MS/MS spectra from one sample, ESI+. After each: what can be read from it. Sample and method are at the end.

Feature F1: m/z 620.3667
69.034: 19% (C4H5O+), 81.034: 13% (C5H5O+), 81.071: 21% (C6H9+), 95.086: 24% (C7H11+), 96.866: 12%, 97.029: 27% (C5H5O2+), 99.045: 48% (C5H7O2+), 109.029: 47% (C6H5O2+), 109.102: 20% (C8H13+), 121.101: 17% (C9H13+), 127.039: 100% (C6H7O3+), 135.117: 17% (C10H15+), 145.050: 15% (C6H9O4+), 261.221: 23%
Call: Tentatively CCC=CCC=CCC=CCCCCCCCC(=O)OCC1OC(CO)(OC2OC(CO)C(O)C(O)C2O)C(O)C1O or a related isomer (C30H50O12, [M+NH4]+). Estimated probability 0.51. Energy setting: 30.
Chance of each structure for C30H50O12 [M+NH4]+: 0.07 CCC=CCC=CCC=CCCCCCCCC(=O)OCC1OC(CO)(OC2OC(CO)C(O)C(O)C2O)C(O)C1O; 0.07 CCC=CCC=CCC=CCCCCCCCC(=O)OCC1OC(OC2(CO)OC(CO)C(O)C2O)C(O)C(O)C1O; 0.07 CCC=CCC=CCC=CCCCCCCCC(=O)OCC1(OC2OC(CO)C(O)C(O)C2O)OC(CO)C(O)C1O; 0.79 something else

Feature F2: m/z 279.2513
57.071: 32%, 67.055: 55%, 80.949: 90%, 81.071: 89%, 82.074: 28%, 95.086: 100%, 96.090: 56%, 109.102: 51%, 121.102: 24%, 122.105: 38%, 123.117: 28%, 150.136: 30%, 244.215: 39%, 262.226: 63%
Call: Best ion formula, uncertain: C18H32NO+. The selected precursor is its M+1 isotope peak. Energy setting: 30.

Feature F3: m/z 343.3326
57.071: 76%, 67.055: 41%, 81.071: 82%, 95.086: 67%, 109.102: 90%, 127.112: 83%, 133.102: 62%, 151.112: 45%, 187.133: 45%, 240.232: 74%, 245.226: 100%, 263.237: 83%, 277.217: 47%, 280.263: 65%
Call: Low-mass fragments fit 133.102 C10H13+, 109.102 C8H13+, 95.086 C7H11+, 81.071 C6H9+, 67.055 C5H7+. Energy setting: 30.

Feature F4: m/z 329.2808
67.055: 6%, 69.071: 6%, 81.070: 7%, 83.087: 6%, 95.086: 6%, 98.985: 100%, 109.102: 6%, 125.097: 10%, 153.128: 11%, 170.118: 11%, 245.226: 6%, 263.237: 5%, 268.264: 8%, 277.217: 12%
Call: Ion formula C18H37N2O3+; adduct and structure open. Another ion of the same compound would help confirm this. Much of the strong signal is not assigned to this ion. Energy setting: 30.

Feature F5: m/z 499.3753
57.071: 78% (C4H9+), 81.071: 27% (C6H9+), 83.086: 59% (C6H11+), 95.086: 100% (C7H11+), 109.102: 58% (C8H13+), 111.081: 29% (C7H11O+), 127.112: 58% (C8H15O+), 141.091: 30% (C8H13O2+), 149.096: 25% (C10H13O+), 158.118: 25% (C8H16NO2+), 159.102: 69% (C8H15O3+), 173.118: 76% (C9H17O3+), 183.138: 31% (C11H19O2+), 247.207: 46% (C17H27O+)
Call: Best ion formula, uncertain: C27H51N2O6+. Estimated probability 0.63. Energy setting: 30.

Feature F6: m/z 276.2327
81.071: 30% (C6H9+), 93.071: 30% (C7H9+), 119.086: 40% (C9H11+), 121.102: 34% (C9H13+), 133.102: 33% (C10H13+), 135.117: 30% (C10H15+), 147.117: 45% (C11H15+), 149.133: 33% (C11H17+), 161.133: 72% (C12H17+), 175.149: 89% (C13H19+), 217.196: 63% (C16H25+ (C2H5NO lost)), 241.196: 63% (C18H25+ (H2O + NH3 lost)), 259.206: 100% (C18H27O+ (NH3 lost)), 276.233: 29% (precursor)
Call: Tentatively the lipid FA 18:4 amide (C18H29NO, [M+H]+). Estimated probability 0.55. Energy setting: 30.

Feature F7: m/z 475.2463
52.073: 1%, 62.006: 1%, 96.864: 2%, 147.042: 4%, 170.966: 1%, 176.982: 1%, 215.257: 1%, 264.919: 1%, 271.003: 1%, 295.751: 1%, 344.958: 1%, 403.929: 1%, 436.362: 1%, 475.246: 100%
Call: Ion formula C28H36NaO5+; adduct and structure open. Another ion of the same compound would help confirm this. Energy setting: 30.

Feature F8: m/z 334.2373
59.995: 1%, 81.019: 6%, 94.027: 2% (C3H5NNaO+), 96.864: 1%, 165.113: 1%, 194.116: 5% (C9H17NNaO2+), 206.115: 2% (C10H17NNaO2+), 215.129: 1%, 220.131: 3% (C11H19NNaO2+), 246.147: 6% (C13H21NNaO2+ (C5H12O lost)), 260.163: 4% (C14H23NNaO2+ (C4H10O lost)), 288.194: 1% (C16H27NNaO2+ (C2H6O lost)), 316.226: 1% (C18H31NNaO2+ (H2O lost)), 334.236: 100% (precursor)
Call: Best ion formula, uncertain: C18H33NNaO3+. Estimated probability 0.71. Energy setting: 30.

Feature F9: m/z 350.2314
81.019: 26% (CH5O4+), 94.027: 100% (C3H5NNaO+), 95.035: 12% (C2H7O4+), 108.043: 26% (C4H7NNaO+), 109.050: 7% (C3H9O4+), 123.005: 9% (C4H4NaO3+), 136.073: 6% (C6H11NNaO+), 150.089: 5% (C7H13NNaO+), 151.097: 35% (C6H15O4+), 166.085: 20% (C7H13NNaO2+), 180.100: 9% (C8H15NNaO2+), 192.100: 12% (C9H15NNaO2+), 222.111: 21% (C10H17NNaO3+), 350.231: 7% (precursor)
Call: Likely formula C18H33NO4 ([M+Na]+, ion C18H33NNaO4+). Estimated probability 0.80. Energy setting: 30.

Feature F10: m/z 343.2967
57.071: 72% (C4H9+), 69.071: 40% (C5H9+), 81.071: 43% (C6H9+), 95.086: 63% (C7H11+), 109.102: 70% (C8H13+), 127.112: 74% (C8H15O+), 133.102: 53% (C10H13+), 151.112: 45% (C10H15O+), 187.133: 43% (C10H19O3+), 240.233: 61% (C15H30NO+), 245.227: 95% (C18H29+ (CH10N2O3 lost)), 263.238: 100% (C18H31O+ (CH8N2O2 lost)), 277.217: 40%, 280.264: 44% (C18H34NO+ (CH5NO2 lost))
Call: Best ion formula, uncertain: C19H39N2O3+. Estimated probability 0.86. Energy setting: 30.

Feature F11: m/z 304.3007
50.069: 3%, 58.066: 9% (C3H8N+), 59.932: 2%, 66.926: 3%, 85.066: 3%, 90.978: 4%, 91.055: 34% (C7H7+), 96.864: 3%, 128.164: 3%, 163.861: 3%, 212.238: 29% (C14H30N+ (C7H8 lost)), 285.012: 3%, 289.036: 3%, 304.300: 100% (precursor)
Call: Tentatively Benzododecinium, CCCCCCCCCCCC[N+](C)(C)Cc1ccccc1 or a related isomer (C21H38N, [M]+). The call may need more than this one scan. Estimated probability 0.59. Energy setting: 30.
Chance of each structure for C21H38N [M]+: 0.59 Benzododecinium, CCCCCCCCCCCC[N+](C)(C)Cc1ccccc1; 0.41 something else

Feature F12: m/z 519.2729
51.028: 6%, 163.037: 43% (C7H8NaO3+), 459.187: 6%, 459.251: 100% (C28H36NaO4+ (C2H4O2 lost)), 519.273: 35% (precursor)
Call: Best ion formula, uncertain: C30H40NaO6+. Estimated probability 0.89. Energy setting: 30.

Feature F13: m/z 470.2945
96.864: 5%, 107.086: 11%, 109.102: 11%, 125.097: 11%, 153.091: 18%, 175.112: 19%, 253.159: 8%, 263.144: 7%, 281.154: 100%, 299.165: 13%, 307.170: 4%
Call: Low-mass fragments fit 125.097 C8H13O+, 109.102 C8H13+, 107.086 C8H11+. Energy setting: 30.

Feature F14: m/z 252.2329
67.055: 44% (C5H7+), 69.071: 54% (C5H9+), 81.071: 80% (C6H9+), 83.086: 51% (C6H11+), 95.086: 100% (C7H11+), 97.102: 41% (C7H13+), 109.102: 59% (C8H13+), 121.102: 33% (C9H13+), 123.117: 37% (C9H15+), 133.102: 39% (C10H13+), 147.117: 33%, 217.196: 81% (C16H25+ (H2O + NH3 lost)), 235.206: 56% (C16H27O+ (NH3 lost)), 252.233: 34% (precursor)
Call: Tentatively the lipid FA 16:2 amide (C16H29NO, [M+H]+). Estimated probability 0.54. Energy setting: 30.

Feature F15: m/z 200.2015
88.077: 8% (C4H10NO+), 102.092: 6% (C5H12NO+ (C7H14 lost)), 200.201: 100% (precursor)
Call: Tentatively Dodecanamide, CCCCCCCCCCCC(N)=O or a related isomer (C12H25NO, [M+H]+). Estimated probability 0.60. Energy setting: 30.
Chance of each structure for C12H25NO [M+H]+: 0.60 Dodecanamide, CCCCCCCCCCCC(N)=O; 0.40 something else

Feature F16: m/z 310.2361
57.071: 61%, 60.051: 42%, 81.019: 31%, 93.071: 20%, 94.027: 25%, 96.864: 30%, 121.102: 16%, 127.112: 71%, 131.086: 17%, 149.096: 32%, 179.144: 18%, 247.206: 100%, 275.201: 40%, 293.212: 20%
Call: Low-mass fragments fit 127.112 C8H15O+, 93.071 C7H9+. Energy setting: 30.

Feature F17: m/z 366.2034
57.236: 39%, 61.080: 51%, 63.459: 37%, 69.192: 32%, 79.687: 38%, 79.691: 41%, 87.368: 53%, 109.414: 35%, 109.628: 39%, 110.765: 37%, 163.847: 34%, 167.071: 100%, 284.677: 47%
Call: Likely formula C18H27N3O5 ([M+H]+, ion C18H28N3O5+). Much of the strong signal is not assigned to this ion. Energy setting: 30.

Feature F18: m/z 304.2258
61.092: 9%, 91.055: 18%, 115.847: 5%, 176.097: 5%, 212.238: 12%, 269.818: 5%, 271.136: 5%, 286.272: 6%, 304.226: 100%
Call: Ion formula C17H31NNaO2+; adduct and structure open. Another ion of the same compound would help confirm this. Energy setting: 30.

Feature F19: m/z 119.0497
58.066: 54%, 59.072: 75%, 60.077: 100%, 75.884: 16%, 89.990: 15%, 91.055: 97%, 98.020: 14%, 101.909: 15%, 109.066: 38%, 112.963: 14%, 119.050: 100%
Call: Ion formula C8H7O+; adduct and structure open. Possibly formed in the source. Energy setting: 30.

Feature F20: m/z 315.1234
105.034: 11% (C7H5O+), 149.060: 100% (C9H9O2+)
Call: [M+H]+ of C18H18O5; best candidate, uncertain: Diethylene glycol dibenzoate, O=C(OCCOCCOC(=O)c1ccccc1)c1ccccc1. Estimated probability 0.68. Energy setting: 30.
Chance of each structure for C18H18O5 [M+H]+: 0.68 Diethylene glycol dibenzoate, O=C(OCCOCCOC(=O)c1ccccc1)c1ccccc1; 0.32 something else

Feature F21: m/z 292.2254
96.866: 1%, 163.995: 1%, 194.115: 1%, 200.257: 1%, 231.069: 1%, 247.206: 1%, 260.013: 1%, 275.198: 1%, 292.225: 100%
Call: Ion formula C16H31NNaO2+; adduct and structure open. Another ion of the same compound would help confirm this. Energy setting: 30.

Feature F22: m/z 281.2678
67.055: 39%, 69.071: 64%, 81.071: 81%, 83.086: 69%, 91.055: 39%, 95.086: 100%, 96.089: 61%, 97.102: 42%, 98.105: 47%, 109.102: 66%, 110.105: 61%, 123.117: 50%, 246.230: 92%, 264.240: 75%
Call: Ion formula C18H34NO+; adduct and structure open. The selected precursor is its M+1 isotope peak. Energy setting: 30.

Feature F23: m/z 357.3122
53.996: 40%, 67.055: 40% (C5H7+), 90.978: 93%, 107.086: 43% (C8H11+), 109.101: 41% (C8H13+), 125.096: 58% (C8H13O+), 135.081: 57% (C9H11O+), 151.112: 43% (C10H15O+), 153.092: 56% (C9H13O2+), 170.119: 100% (C9H16NO2+), 234.209: 45%, 246.813: 43%, 277.217: 93%
Call: Tentatively the lipid FA 18:1 amide of glycine (C20H37NO3, [M+NH4]+). Estimated probability 0.60. Energy setting: 30.

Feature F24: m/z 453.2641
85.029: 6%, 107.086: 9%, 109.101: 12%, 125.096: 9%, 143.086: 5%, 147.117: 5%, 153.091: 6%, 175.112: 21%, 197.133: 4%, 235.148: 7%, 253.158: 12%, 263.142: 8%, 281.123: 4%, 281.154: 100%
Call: Ion formula C28H37O5+; adduct and structure open. Energy setting: 30.

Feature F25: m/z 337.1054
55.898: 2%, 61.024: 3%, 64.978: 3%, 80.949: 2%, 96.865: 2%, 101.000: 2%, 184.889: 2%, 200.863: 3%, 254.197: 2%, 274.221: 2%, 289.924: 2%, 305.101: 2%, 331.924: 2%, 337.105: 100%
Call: Ion formula C18H18NaO5+; adduct and structure open. Another ion of the same compound would help confirm this. Energy setting: 30.

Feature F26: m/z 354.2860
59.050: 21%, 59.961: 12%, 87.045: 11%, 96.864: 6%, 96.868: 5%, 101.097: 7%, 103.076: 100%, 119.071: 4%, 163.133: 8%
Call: Low-mass fragments fit 103.076 C5H11O2+, 101.097 C6H13O+, 87.045 C4H7O2+. Energy setting: 30.

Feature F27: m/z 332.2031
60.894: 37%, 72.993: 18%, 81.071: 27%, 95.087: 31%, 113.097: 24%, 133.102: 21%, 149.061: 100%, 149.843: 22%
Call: Low-mass fragments fit 133.102 C10H13+, 113.097 C7H13O+. Energy setting: 30.

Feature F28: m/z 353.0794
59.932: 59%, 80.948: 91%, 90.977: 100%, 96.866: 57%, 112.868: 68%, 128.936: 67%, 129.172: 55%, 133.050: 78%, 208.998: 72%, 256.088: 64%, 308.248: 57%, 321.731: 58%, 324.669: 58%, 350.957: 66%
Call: Ion formula C18H18KO5+; adduct and structure open. Another ion of the same compound would help confirm this. Much of the strong signal is not assigned to this ion. Energy setting: 30.

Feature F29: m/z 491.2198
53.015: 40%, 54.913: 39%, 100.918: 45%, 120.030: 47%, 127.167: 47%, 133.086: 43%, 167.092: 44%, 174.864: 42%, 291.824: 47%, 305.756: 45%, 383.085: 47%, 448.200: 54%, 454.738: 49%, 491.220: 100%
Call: Best ion formula, uncertain: C28H36KO5+. Another ion of the same compound would help confirm this. Much of the strong signal is not assigned to this ion. Energy setting: 30.
